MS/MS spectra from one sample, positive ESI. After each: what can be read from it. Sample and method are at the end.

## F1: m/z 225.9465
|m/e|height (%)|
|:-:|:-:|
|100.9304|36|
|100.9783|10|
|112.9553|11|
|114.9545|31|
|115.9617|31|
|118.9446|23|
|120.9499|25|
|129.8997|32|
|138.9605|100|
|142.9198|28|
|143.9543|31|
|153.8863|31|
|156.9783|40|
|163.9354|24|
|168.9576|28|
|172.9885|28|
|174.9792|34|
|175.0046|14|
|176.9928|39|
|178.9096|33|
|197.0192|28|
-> Likely inorganic or metal-containing ion. RT 9.9 min.

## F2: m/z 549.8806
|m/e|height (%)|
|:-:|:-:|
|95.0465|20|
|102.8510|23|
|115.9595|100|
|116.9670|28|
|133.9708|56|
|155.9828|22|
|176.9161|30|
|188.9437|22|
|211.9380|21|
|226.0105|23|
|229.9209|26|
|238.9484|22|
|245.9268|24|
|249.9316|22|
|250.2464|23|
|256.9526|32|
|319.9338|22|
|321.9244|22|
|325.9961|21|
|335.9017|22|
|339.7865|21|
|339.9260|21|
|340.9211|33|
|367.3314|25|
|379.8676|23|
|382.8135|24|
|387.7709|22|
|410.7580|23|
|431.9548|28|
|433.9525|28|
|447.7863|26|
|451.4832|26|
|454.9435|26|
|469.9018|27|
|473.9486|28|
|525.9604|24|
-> Likely inorganic or metal-containing ion. RT 9.9 min.

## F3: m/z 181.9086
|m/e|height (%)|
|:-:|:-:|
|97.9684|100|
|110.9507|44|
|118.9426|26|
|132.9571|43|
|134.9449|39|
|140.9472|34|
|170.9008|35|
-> Likely inorganic or metal-containing ion. RT 9.9 min.

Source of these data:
Instrument: maXis
Run details: extract: methanol; run type: standard; method: Bruker maXis qTOF, C18, positive ESI, data-dependent MS/MS; material: 5-(3-Furan-2-yl-acryloyl)-2,2-dimethyl-4,6-dioxo-cyclohexanecarboxylic acid methyl ester
Title: Pretwick Phytochemical Library (NIH)
Repository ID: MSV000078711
